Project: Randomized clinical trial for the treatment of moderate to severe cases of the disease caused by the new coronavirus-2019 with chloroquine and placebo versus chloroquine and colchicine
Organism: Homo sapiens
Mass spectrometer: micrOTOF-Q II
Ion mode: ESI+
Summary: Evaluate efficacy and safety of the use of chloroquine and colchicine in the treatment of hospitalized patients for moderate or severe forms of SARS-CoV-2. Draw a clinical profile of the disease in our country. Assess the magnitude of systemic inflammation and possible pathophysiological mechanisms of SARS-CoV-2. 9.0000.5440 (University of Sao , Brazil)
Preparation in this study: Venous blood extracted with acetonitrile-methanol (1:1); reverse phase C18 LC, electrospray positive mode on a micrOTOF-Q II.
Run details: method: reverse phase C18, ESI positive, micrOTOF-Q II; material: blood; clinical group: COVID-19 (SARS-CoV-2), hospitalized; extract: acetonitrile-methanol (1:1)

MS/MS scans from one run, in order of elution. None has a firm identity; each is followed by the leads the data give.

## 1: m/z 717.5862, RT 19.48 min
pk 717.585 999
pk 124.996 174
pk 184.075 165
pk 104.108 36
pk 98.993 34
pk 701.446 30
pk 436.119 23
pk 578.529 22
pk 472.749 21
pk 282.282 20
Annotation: The ion is C40H82N2O6P+.

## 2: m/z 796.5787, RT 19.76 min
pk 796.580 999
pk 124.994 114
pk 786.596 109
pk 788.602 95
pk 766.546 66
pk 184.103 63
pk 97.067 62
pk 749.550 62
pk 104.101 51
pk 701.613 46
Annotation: Tentative composition C45H83NO8P+. A better scan would help confirm this.

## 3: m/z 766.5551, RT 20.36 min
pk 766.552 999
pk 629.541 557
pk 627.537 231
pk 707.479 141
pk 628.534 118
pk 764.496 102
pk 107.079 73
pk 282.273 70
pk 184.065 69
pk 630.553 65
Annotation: Losses from the precursor: C3H9N to 707.479.

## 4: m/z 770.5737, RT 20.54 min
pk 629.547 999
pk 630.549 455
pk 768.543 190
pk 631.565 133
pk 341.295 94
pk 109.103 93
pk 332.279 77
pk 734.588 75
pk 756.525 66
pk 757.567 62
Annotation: Tentative composition C43H81NO8P+. Confidence 0.57.

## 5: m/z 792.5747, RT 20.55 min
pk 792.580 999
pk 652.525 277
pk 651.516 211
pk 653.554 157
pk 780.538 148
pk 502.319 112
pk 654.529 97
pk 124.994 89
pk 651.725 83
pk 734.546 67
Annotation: Not annotated.

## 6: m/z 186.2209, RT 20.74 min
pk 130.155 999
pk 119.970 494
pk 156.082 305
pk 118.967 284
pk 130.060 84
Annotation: Tentative composition C12H28N+. Much of the strong signal is not assigned to this ion.

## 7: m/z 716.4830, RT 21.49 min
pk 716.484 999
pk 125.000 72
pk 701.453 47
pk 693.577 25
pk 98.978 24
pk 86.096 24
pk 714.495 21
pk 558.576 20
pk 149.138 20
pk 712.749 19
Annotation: Low-mass fragments fit 149.138 C5H17N4O+, 86.096 C5H12N+. Commonly read as 86.096 (leucine or isoleucine immonium), though other structures fit.

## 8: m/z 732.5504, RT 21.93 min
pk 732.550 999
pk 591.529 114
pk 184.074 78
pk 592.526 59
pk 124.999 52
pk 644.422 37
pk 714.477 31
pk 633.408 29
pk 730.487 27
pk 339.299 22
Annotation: Losses from the precursor: C2H8NO4P to 591.529. The ion is C40H79NO8P+.

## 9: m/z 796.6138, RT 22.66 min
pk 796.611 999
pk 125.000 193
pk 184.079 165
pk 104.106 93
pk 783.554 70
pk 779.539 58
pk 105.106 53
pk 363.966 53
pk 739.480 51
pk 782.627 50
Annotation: Peaks explained: 125.000 C2H6O4P+, 104.106 C5H14NO+. Tentative composition C46H87NO7P+.

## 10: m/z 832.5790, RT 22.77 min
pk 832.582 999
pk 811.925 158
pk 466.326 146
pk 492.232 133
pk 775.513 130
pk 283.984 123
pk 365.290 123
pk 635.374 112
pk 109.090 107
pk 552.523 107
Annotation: The ion is C46H84NNaO8P+. This ion alone may not settle the call.

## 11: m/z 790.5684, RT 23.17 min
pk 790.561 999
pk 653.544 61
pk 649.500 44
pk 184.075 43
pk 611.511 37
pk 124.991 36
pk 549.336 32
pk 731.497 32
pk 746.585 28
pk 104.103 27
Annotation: Losses from the precursor: CO2 to 746.585, C3H9N to 731.497.

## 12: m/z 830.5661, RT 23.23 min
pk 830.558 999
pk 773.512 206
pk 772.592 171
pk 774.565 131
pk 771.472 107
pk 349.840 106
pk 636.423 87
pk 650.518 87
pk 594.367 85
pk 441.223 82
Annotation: Tentative composition C46H82NNaO8P+. This ion alone may not settle the call.

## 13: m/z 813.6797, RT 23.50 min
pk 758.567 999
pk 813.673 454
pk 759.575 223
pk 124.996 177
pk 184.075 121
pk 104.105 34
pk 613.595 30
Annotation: Tentative composition C47H94N2O6P+. Much of the strong signal is not assigned to this ion.

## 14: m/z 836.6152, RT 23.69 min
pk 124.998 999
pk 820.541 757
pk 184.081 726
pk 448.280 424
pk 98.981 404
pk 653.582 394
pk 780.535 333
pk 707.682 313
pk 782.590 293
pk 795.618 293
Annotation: Tentative composition C48H87NO8P+. Much of the strong signal is not assigned to this ion.

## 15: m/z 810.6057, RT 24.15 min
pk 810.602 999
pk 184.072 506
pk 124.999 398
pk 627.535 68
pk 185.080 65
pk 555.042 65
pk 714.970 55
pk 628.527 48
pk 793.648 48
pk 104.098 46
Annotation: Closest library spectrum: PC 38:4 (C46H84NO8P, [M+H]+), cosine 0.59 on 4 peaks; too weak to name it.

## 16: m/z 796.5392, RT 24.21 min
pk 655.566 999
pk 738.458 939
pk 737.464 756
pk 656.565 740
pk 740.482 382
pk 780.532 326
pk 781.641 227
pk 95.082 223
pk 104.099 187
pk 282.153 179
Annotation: Losses from the precursor: C4H8 to 740.482, C3H9N to 737.464.

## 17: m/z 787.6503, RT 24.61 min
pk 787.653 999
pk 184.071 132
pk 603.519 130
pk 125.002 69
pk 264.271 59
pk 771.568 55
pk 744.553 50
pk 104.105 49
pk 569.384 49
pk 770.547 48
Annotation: Low-mass fragments fit 104.105 C5H14NO+. Commonly read as 104.105 (choline), though other structures fit.

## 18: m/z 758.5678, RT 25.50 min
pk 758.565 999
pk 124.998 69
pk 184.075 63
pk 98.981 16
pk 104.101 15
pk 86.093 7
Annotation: Probably PC 34:2, C42H80NO8P, as [M+H]+. Confidence 0.83.

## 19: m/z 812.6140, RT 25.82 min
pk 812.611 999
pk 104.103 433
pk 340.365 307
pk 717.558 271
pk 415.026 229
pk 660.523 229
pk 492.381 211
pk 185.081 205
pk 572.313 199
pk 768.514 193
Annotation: Tentative composition C46H87NO8P+.

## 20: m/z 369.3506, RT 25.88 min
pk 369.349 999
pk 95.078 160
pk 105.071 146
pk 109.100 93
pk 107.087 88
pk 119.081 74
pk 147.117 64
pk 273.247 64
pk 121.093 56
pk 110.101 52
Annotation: Low-mass fragments fit 147.117 C11H15+, 107.087 C8H11+.

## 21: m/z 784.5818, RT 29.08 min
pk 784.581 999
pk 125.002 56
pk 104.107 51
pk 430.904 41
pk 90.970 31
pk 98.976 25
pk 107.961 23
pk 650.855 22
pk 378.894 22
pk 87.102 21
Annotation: A weak lead: PC 36:3, C44H82NO8P, [M+H]+.

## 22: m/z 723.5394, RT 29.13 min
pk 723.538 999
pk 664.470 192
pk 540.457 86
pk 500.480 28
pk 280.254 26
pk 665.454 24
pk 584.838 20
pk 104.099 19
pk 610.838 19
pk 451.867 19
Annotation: Losses from the precursor: C3H9N to 664.470. A weak lead: SM 34:2;O2, C39H77N2O6P, [M+Na]+. Confidence 0.57.
